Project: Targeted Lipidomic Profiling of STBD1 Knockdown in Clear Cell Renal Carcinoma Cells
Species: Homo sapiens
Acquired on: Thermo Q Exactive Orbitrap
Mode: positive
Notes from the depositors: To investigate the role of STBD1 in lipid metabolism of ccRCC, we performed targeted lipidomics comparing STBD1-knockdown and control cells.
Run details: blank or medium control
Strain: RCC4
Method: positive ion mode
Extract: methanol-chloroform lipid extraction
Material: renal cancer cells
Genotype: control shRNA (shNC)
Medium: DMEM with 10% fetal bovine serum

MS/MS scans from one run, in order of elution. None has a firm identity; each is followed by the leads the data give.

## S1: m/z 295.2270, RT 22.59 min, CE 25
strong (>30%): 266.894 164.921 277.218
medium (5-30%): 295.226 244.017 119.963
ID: Ion formula probably C18H31O3+. Much of the strong signal is not assigned to this ion. The spectrum may be mixed.

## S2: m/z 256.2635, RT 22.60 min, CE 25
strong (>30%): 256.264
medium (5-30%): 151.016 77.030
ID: Ion formula probably C16H34NO+. This ion alone may not settle the call.

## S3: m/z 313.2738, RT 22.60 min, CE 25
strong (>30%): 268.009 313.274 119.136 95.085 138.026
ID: Ion formula probably C19H37O3+. Much of the strong signal is not assigned to this ion. The spectrum may be mixed.

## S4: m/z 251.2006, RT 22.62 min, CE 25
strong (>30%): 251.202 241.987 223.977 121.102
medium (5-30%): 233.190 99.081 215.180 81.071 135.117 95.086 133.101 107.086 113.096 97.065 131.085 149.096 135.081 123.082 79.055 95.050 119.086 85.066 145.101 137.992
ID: Composition C16H27O2+; not identified further. Confidence 0.91.
Peaks:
- 79.055 C6H7+
- 81.071 C6H9+
- 85.066 C5H9O+
- 95.050 C6H7O+
- 95.086 C7H11+
- 97.065 C6H9O+
- 99.081 C6H11O+
- 107.086 C8H11+
- 113.096 C7H13O+
- 119.086 C9H11+
- 121.102 C9H13+
- 123.082 C8H11O+
- 131.085 C10H11+
- 133.101 C10H13+
- 135.081 C9H11O+
- 135.117 C10H15+
- 149.096 C10H13O+
- 215.180 C16H23+ (loss of 2 H2O)
- 251.202 C16H27O2+ precursor

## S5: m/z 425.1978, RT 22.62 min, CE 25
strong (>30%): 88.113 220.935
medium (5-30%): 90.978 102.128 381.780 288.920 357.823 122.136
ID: Fragments with one fitting formula: 102.128 C6H16N+, 88.113 C5H14N+. No confident formula. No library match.

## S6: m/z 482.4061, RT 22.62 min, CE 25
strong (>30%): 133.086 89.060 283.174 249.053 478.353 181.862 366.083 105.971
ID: Composition C25H56NO7+; not identified further. A better scan would help confirm this.

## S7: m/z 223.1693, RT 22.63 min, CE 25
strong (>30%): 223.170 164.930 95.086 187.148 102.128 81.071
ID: Ion formula probably C14H23O2+. Confidence 0.88. The spectrum may be mixed.
Candidates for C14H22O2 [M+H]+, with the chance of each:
- C=C(C)C(=O)OC1CC2CCC1(C)C2(C)C: 7%
- CC(=O)C1=CC2C(C)(O)CCCC2(C)CC1: 5%
- CC1CCCC1C1C(=O)OC2CCCCC21: 4%
- other: 84%
Peaks:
- 81.071 C6H9+
- 95.086 C7H11+
- 187.148 C14H19+ (loss of 2 H2O)
- 223.170 C14H23O2+ precursor

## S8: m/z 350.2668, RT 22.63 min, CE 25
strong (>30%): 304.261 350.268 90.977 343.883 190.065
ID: Composition C19H37NNaO3+; not identified further. A better scan would help confirm this.

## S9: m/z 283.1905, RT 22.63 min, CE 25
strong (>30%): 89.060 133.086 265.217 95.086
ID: Ion formula probably C16H27O4+. A better scan would help confirm this. Confidence 0.80. The spectrum may be mixed.
Peaks:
- 95.086 C7H11+

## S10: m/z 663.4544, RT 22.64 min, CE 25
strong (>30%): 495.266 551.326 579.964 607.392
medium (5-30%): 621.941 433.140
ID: Composition C42H64O4P+; not identified further. A better scan would help confirm this.

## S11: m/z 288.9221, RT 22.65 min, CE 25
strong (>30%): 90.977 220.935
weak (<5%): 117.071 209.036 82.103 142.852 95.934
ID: Reads as inorganic or metal-containing ion. Confidence 0.65.

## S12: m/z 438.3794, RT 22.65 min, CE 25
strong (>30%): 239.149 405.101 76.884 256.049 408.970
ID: Composition C23H52NO6+; not identified further. A better scan would help confirm this.

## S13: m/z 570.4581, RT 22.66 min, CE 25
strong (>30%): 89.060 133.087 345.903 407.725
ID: Likely formula C29H60O9 ([M+NH4]+, ion C29H64NO9+). Confidence 0.75.
Candidates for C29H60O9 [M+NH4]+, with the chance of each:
- CCCCCCCCCCCCCOCCOCCOCCOCCOCCOCCOCCOCCO: 6%
- CCCCCCCOCCOCCOCCOCCOCCOCCOCCOCCOCCCCCC: 3%
- CC(C)CCCCCCCCCCOCCOCCOCCOCCOCCOCCOCCOCCO: 3%
- other: 88%
Peaks:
- 89.060 C4H9O2+
- 133.087 C6H13O3+

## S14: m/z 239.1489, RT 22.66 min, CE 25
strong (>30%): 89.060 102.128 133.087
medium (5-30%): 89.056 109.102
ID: [M+H]+ of C10H22O6; best candidate, uncertain: pentaethylene glycol, OCCOCCOCCOCCOCCO. Confidence 0.58. The spectrum may be mixed.
Candidates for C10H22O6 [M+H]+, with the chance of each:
- pentaethylene glycol, OCCOCCOCCOCCOCCO: 58%
- other: 42%
Peaks:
- 89.060 C4H9O2+
- 109.102 C8H13+
- 133.087 C6H13O3+

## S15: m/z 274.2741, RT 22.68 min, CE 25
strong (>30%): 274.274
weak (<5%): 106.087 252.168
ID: Composition C16H36NO2+; not identified further. A better scan would help confirm this. Confidence 0.93.
Peaks:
- 106.087 C4H12NO2+
- 274.274 C16H36NO2+ precursor

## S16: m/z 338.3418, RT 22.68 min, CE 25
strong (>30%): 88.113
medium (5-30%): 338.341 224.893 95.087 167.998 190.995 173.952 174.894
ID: Ion formula probably C22H44NO+. Confidence 0.75. The spectrum may be mixed.
Candidates, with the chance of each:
- N-pentylheptadec-9-enamide, CCCCCCCC=CCCCCCCCC(=O)NCCCCC as [M+H]+: 22%
- dimethyl-(3-oxoheptadec-1-en-4-yl)-propylazanium, C=CC(=O)C(CCCCCCCCCCCCC)[N+](C)(C)CCC as [M]+: 3%
- other: 75%
Peaks:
- 88.113 C5H14N+
- 95.087 C7H11+
- 338.341 C22H44NO+ precursor
